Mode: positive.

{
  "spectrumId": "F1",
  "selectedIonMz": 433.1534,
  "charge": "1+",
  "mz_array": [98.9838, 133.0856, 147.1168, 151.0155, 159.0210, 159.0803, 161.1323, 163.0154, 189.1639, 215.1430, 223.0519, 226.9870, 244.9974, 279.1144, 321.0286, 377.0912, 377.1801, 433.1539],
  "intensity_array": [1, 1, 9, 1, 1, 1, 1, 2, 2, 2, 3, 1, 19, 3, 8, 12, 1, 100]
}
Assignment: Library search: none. Formula candidates: C19H31O7P2+, score 0.41; C24H27NaO4P+, score 0.14. Neutral losses: C4H8 to 377.0912. Fragments with one fitting formula: 161.1323 C12H17+, 147.1168 C11H15+. Observed at 180 s.

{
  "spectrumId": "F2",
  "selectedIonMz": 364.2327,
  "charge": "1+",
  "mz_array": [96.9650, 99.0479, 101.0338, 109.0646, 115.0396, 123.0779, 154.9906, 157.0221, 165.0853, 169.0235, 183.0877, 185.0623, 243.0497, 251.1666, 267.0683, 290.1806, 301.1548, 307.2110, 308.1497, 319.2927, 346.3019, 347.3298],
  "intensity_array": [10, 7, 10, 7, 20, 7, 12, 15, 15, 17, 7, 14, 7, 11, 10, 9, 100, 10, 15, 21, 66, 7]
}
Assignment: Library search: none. No formula scored well. Fragments with one fitting formula: 115.0396 C5H7O3+, 109.0646 C7H9O+. Observed at 191 s.

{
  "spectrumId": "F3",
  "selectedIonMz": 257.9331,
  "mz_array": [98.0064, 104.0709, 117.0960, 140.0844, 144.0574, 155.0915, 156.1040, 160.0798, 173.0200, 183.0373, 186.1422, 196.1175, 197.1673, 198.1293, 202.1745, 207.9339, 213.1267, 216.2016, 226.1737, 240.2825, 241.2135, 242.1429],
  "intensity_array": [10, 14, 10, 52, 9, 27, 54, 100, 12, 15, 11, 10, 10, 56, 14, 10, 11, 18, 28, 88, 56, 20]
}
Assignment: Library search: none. No formula scored well. Observed at 222 s.

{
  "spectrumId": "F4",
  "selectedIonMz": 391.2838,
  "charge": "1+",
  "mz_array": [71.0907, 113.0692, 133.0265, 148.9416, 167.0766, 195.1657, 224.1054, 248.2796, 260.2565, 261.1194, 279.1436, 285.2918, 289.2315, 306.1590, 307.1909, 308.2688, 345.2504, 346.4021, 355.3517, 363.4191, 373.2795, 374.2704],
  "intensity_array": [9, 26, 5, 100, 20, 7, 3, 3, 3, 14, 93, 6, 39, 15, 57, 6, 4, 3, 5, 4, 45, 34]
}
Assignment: Tentative composition C24H39O4+. Some main peaks are unassigned, so the spectrum may be mixed. Observed at 897 s.

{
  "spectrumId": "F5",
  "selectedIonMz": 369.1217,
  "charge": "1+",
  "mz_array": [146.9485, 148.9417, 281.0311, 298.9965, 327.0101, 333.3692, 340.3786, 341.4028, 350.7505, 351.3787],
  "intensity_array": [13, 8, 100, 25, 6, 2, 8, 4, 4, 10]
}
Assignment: Reads as siloxane background ion. This scan alone may not settle the call. Estimated probability 0.93. Observed at 1693 s.

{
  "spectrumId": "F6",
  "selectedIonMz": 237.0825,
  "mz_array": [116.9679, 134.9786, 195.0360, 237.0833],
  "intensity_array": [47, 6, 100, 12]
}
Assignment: Likely calcium adduct ion: CaC8H21O3S+. Estimated probability 0.93. Observed at 1469 s.

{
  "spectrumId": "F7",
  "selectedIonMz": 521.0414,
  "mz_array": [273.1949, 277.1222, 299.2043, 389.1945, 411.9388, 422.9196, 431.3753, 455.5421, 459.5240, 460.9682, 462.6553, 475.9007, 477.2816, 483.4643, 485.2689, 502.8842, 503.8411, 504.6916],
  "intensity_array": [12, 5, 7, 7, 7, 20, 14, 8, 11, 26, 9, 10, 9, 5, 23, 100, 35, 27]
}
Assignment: Reads as inorganic or metal-containing ion. Estimated probability 0.65. Observed at 141 s.

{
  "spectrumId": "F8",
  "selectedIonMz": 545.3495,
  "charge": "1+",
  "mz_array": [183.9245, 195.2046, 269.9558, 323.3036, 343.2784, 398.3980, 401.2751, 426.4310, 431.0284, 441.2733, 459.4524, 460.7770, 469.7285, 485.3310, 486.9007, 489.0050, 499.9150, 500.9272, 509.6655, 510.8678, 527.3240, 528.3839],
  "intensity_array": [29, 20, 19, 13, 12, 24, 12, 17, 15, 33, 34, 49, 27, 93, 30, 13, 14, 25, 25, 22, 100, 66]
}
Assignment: Tentative composition C31H50N2O4P+. This ion alone may not settle the call. Some main peaks are unassigned, so the spectrum may be mixed. Observed at 1044 s.

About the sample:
Sample origin: Homo sapiens
Acquired on: LTQ Orbitrap Velos
Method: lipidomics, positive mode
Material: Calu-3 2B4 cells
Time: 7 hours
Treatment: MERS-CoV delta4b mutant infection
Data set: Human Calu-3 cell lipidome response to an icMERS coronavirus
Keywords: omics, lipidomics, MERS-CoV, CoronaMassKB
